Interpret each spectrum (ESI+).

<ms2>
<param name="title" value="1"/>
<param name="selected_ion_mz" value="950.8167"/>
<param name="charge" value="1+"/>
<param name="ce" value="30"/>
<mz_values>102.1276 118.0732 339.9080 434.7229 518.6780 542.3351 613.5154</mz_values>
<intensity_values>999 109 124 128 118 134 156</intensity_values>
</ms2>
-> Best ion formula, uncertain: C61H108NO6+. Elutes at 20.1 min.
Peak assignments: 102.1276 = C6H16N+

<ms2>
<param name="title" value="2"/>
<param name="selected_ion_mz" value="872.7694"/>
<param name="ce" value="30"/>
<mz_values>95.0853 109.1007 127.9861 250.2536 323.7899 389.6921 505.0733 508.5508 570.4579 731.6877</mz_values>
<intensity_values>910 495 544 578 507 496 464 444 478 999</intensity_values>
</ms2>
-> Composition C55H102NO6+; not identified further. A better scan would help confirm this. Elutes at 20.1 min.

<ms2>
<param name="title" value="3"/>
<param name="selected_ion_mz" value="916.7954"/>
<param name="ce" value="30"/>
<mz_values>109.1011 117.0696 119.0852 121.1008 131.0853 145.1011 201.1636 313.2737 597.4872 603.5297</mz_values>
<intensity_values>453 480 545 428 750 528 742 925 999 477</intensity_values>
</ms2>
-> Best ion formula, uncertain: C57H106NO7+. The spectrum may be mixed. Elutes at 20.2 min.
Peak assignments: 109.1011 = C8H13+; 117.0696 = C9H9+; 119.0852 = C9H11+; 121.1008 = C9H13+; 131.0853 = C10H11+; 145.1011 = C11H13+; 201.1636 = C15H21+; 313.2737 = C19H37O3+

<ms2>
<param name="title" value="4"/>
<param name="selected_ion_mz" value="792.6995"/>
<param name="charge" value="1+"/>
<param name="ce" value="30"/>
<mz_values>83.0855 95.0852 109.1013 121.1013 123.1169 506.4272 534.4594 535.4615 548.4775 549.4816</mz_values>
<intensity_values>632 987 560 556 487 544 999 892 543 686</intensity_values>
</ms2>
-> Best ion formula, uncertain: C49H92NO6+. The selected precursor is its M+2 isotope peak. Elutes at 20.2 min.

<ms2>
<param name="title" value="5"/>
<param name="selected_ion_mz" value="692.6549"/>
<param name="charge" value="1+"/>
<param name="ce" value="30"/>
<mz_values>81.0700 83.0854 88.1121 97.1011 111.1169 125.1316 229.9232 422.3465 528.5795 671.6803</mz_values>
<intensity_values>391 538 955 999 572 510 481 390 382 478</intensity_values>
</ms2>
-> Best ion formula, uncertain: C44H86NO4+. This ion alone may not settle the call. Elutes at 20.2 min.
Peak assignments: 81.0700 = C6H9+; 83.0854 = C6H11+; 88.1121 = C5H14N+; 97.1011 = C7H13+; 111.1169 = C8H15+; 125.1316 = C9H17+

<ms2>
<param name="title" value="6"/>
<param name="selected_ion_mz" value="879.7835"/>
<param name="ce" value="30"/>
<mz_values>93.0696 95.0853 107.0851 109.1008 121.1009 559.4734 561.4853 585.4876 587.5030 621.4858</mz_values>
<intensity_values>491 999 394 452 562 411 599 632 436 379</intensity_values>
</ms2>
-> Best ion formula, uncertain: C54H104NO7+. The selected precursor is its M+1 isotope peak. Elutes at 20.2 min.

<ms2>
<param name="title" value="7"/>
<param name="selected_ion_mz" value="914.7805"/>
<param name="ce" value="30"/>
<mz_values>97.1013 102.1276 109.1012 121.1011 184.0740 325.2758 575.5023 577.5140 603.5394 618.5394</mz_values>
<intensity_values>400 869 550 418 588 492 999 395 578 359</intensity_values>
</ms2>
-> Fragments with one fitting formula: 121.1011 C9H13+, 109.1012 C8H13+, 102.1276 C6H16N+, 97.1013 C7H13+. Elutes at 20.2 min.

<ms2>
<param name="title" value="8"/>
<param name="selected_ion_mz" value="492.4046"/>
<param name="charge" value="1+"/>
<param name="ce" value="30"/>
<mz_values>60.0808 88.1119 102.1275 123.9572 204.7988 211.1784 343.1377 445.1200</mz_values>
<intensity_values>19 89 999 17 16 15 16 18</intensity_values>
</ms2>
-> Best ion formula, uncertain: C30H54NO4+. Elutes at 20.2 min.
Peak assignments: 88.1119 = C5H14N+; 102.1275 = C6H16N+

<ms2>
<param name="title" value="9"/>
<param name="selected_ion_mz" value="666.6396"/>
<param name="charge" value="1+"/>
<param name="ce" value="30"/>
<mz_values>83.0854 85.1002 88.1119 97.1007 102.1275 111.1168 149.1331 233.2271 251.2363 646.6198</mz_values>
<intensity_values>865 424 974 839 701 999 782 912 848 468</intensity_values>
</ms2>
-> Best ion formula, uncertain: C42H84NO4+. Elutes at 20.2 min.
Peak assignments: 83.0854 = C6H11+; 85.1002 = C6H13+; 97.1007 = C7H13+; 111.1168 = C8H15+; 149.1331 = C11H17+; 251.2363 = C17H31O+

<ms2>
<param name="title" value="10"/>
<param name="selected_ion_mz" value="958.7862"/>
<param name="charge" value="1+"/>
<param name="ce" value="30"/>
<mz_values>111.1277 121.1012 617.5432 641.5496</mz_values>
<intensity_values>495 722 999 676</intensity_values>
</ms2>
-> Best ion formula, uncertain: C62H104NO6+. Elutes at 20.2 min.

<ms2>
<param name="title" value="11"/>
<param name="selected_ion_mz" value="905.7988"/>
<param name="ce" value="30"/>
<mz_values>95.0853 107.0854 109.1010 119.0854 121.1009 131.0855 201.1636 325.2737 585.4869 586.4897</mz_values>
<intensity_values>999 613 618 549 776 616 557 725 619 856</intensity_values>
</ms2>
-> Best ion formula, uncertain: C56H106NO7+. The spectrum may be mixed. Elutes at 20.2 min.

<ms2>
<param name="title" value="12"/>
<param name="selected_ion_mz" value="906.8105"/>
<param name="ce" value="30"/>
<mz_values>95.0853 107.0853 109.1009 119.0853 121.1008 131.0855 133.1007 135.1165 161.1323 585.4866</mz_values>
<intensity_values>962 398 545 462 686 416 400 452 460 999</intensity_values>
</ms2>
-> Fragments with one fitting formula: 161.1323 C12H17+, 135.1165 C10H15+, 133.1007 C10H13+, 131.0855 C10H11+, 121.1008 C9H13+, 119.0853 C9H11+, 109.1009 C8H13+, 107.0853 C8H11+, 95.0853 C7H11+. The spectrum may be mixed. Elutes at 20.2 min.

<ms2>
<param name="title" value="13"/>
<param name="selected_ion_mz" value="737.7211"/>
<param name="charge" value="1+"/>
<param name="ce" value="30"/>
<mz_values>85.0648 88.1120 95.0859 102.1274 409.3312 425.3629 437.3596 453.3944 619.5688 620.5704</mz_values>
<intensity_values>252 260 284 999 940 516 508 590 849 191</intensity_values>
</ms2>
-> Best ion formula, uncertain: C47H94NO4+. The selected precursor is its M+1 isotope peak. Elutes at 20.2 min.

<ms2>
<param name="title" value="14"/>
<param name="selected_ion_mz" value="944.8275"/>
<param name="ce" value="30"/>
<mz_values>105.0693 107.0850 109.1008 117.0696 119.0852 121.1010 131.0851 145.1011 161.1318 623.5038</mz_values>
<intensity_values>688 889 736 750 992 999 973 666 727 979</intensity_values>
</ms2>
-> Fragments with one fitting formula: 161.1318 C12H17+, 145.1011 C11H13+, 131.0851 C10H11+, 121.1010 C9H13+, 119.0852 C9H11+, 117.0696 C9H9+, 109.1008 C8H13+, 107.0850 C8H11+, 105.0693 C8H9+. The spectrum may be mixed. Elutes at 20.2 min.

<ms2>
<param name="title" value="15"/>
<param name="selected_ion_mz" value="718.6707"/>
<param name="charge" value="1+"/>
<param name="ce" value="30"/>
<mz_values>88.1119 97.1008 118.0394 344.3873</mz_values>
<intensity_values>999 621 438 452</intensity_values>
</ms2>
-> Composition C46H88NO4+; not identified further. A better scan would help confirm this. Elutes at 20.2 min.
Peak assignments: 97.1008 = C7H13+

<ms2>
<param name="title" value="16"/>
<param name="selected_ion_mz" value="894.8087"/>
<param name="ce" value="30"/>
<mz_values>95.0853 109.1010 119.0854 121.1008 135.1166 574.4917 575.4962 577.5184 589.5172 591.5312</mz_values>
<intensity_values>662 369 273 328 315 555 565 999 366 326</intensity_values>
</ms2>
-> Best ion formula, uncertain: C55H108NO7+. The spectrum may be mixed. Elutes at 20.2 min.
Peak assignments: 95.0853 = C7H11+; 109.1010 = C8H13+; 119.0854 = C9H11+; 121.1008 = C9H13+; 135.1166 = C10H15+; 577.5184 = C37H69O4+

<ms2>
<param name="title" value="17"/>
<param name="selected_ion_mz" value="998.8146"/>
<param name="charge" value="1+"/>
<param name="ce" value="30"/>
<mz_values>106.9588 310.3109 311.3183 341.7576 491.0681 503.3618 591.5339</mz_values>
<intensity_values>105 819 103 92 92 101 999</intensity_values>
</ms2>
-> Best ion formula, uncertain: C58H113NO9P+. A better scan would help confirm this. The spectrum may be mixed. Elutes at 20.2 min.
Peak assignments: 591.5339 = C38H71O4+

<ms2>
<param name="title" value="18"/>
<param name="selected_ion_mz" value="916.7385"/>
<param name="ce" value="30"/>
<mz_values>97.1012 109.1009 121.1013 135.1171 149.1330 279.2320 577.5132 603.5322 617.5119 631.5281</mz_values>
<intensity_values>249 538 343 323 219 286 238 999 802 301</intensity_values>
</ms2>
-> Best ion formula, uncertain: C59H98NO6+. The spectrum may be mixed. Elutes at 20.2 min.
Peak assignments: 97.1012 = C7H13+; 109.1009 = C8H13+; 121.1013 = C9H13+; 135.1171 = C10H15+; 149.1330 = C11H17+; 279.2320 = C18H31O2+; 603.5322 = C39H71O4+; 617.5119 = C39H69O5+; 631.5281 = C40H71O5+

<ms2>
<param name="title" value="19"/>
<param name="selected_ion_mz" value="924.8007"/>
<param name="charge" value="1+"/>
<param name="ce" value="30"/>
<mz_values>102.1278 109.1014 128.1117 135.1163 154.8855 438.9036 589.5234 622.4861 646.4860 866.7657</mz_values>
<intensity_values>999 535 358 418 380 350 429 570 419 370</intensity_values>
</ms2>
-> Best ion formula, uncertain: C59H106NO6+. A better scan would help confirm this. Elutes at 20.2 min.

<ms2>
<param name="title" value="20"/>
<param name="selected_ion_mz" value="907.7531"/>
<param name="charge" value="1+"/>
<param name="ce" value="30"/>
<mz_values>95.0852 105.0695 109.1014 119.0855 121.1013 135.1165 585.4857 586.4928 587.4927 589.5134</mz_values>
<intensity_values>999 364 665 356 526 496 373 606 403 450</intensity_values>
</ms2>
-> Fragments with one fitting formula: 135.1165 C10H15+, 121.1013 C9H13+, 119.0855 C9H11+, 109.1014 C8H13+, 105.0695 C8H9+, 95.0852 C7H11+. Elutes at 20.2 min.

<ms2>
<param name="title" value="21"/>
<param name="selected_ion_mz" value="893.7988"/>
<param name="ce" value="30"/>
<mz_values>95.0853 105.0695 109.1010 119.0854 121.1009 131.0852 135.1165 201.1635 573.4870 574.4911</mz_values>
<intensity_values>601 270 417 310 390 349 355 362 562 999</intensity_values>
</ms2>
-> Best ion formula, uncertain: C55H106NO7+. The selected precursor is its M+1 isotope peak. The spectrum may be mixed. Elutes at 20.2 min.

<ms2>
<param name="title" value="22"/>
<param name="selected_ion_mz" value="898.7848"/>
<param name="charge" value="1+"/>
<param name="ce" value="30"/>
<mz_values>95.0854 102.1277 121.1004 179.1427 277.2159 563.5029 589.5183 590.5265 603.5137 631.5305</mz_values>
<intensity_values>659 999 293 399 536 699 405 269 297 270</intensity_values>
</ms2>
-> Best ion formula, uncertain: C57H104NO6+. Class: Glycerolipids. Elutes at 20.2 min.
Peak assignments: 95.0854 = C7H11+; 121.1004 = C9H13+; 179.1427 = C12H19O+; 277.2159 = C18H29O2+; 563.5029 = C36H67O4+; 589.5183 = C38H69O4+; 590.5265 = C38H70O4+•

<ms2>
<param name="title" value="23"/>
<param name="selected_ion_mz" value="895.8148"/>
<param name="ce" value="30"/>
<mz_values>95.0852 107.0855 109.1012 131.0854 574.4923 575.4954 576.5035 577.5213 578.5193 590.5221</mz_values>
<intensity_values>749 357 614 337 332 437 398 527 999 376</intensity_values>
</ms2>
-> Fragments with one fitting formula: 131.0854 C10H11+, 109.1012 C8H13+, 107.0855 C8H11+, 95.0852 C7H11+. Elutes at 20.2 min.

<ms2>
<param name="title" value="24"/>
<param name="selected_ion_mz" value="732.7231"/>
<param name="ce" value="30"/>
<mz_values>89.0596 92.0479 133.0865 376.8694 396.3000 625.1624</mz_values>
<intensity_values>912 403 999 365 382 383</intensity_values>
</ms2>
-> Best ion formula, uncertain: C48H94NO3+. This ion alone may not settle the call. Elutes at 20.2 min.

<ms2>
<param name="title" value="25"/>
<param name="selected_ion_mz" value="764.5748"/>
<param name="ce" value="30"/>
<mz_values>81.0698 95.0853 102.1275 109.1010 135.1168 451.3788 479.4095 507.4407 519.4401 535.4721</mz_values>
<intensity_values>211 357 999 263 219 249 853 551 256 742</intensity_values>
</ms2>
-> Fragments with one fitting formula: 135.1168 C10H15+, 109.1010 C8H13+, 102.1275 C6H16N+, 95.0853 C7H11+, 81.0698 C6H9+. The spectrum may be mixed. Elutes at 20.2 min.

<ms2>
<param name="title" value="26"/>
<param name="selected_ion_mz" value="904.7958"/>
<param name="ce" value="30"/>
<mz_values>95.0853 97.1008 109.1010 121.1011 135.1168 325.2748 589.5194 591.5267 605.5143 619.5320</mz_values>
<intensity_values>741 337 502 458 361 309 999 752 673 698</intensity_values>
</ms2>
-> Best ion formula, uncertain: C56H106NO7+. Elutes at 20.2 min.
Peak assignments: 95.0853 = C7H11+; 97.1008 = C7H13+; 109.1010 = C8H13+; 121.1011 = C9H13+; 135.1168 = C10H15+; 589.5194 = C38H69O4+; 605.5143 = C38H69O5+

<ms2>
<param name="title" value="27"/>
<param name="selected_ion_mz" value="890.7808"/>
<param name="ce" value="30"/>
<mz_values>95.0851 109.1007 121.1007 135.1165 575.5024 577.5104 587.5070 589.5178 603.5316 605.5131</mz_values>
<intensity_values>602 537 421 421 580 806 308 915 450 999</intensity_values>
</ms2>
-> Best ion formula, uncertain: C55H104NO7+. Elutes at 20.2 min.
Peak assignments: 95.0851 = C7H11+; 109.1007 = C8H13+; 121.1007 = C9H13+; 135.1165 = C10H15+; 575.5024 = C37H67O4+; 589.5178 = C38H69O4+; 605.5131 = C38H69O5+

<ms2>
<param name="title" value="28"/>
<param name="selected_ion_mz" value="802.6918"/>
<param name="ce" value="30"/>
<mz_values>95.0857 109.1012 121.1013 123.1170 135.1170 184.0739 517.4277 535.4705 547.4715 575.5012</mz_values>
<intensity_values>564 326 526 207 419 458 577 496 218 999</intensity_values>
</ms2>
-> Fragments with one fitting formula: 135.1170 C10H15+, 123.1170 C9H15+, 121.1013 C9H13+, 109.1012 C8H13+, 95.0857 C7H11+. Elutes at 20.2 min.

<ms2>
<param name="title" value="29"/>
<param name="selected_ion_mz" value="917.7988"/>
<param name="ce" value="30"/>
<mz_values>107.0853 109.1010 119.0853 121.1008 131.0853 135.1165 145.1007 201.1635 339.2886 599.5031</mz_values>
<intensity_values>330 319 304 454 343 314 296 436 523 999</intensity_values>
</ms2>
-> Best ion formula, uncertain: C57H106NO7+. Elutes at 20.2 min.

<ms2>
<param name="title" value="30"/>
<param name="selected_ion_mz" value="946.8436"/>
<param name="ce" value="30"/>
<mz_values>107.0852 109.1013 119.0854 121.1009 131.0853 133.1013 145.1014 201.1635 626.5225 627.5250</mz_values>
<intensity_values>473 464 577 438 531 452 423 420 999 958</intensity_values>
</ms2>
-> Fragments with one fitting formula: 133.1013 C10H13+, 131.0853 C10H11+, 121.1009 C9H13+, 119.0854 C9H11+, 109.1013 C8H13+, 107.0852 C8H11+. The spectrum may be mixed. Elutes at 20.2 min.

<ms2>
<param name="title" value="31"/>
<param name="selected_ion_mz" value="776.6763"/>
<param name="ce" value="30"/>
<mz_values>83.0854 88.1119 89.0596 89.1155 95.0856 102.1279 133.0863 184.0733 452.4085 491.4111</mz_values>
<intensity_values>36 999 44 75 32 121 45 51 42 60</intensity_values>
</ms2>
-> Best ion formula, uncertain: C48H90NO6+. Class: Glycerolipids. The spectrum may be mixed. Elutes at 20.2 min.
Peak assignments: 452.4085 = C28H54NO3+

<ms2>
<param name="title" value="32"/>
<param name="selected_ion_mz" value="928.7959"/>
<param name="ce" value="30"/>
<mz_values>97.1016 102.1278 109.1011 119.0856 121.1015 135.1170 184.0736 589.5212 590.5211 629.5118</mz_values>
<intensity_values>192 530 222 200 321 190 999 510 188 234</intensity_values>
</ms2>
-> Fragments with one fitting formula: 135.1170 C10H15+, 119.0856 C9H11+, 109.1011 C8H13+, 102.1278 C6H16N+. Elutes at 20.2 min.

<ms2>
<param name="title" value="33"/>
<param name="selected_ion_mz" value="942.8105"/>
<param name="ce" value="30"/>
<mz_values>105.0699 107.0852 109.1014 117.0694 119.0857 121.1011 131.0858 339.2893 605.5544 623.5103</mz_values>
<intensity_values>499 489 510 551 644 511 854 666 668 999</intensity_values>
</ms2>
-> Fragments with one fitting formula: 121.1011 C9H13+, 119.0857 C9H11+, 117.0694 C9H9+, 109.1014 C8H13+, 107.0852 C8H11+, 105.0699 C8H9+. The spectrum may be mixed. Elutes at 20.2 min.

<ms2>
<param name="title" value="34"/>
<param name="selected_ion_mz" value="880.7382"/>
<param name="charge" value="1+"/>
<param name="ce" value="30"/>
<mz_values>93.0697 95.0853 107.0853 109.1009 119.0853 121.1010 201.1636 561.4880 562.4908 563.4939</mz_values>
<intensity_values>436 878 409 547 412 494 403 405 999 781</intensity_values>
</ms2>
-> Composition C56H98NO6+; not identified further. Class: Glycerolipids. Elutes at 20.2 min.
Peak assignments: 93.0697 = C7H9+; 95.0853 = C7H11+; 107.0853 = C8H11+; 109.1009 = C8H13+; 119.0853 = C9H11+; 121.1010 = C9H13+; 201.1636 = C15H21+; 561.4880 = C36H65O4+

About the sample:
Sample origin: Caenorhabditis elegans
Instrument: Thermo Orbitrap ID-X Tribrid
Method: positive mode lipidomics, C18
Time: day 1 adult
Medium: NGM plates with OP50, 51 mM NaCl
Material: whole worms (day 1 adults)
Genotype: wild type
This injection: sample source: C.Elegans tissue
Title: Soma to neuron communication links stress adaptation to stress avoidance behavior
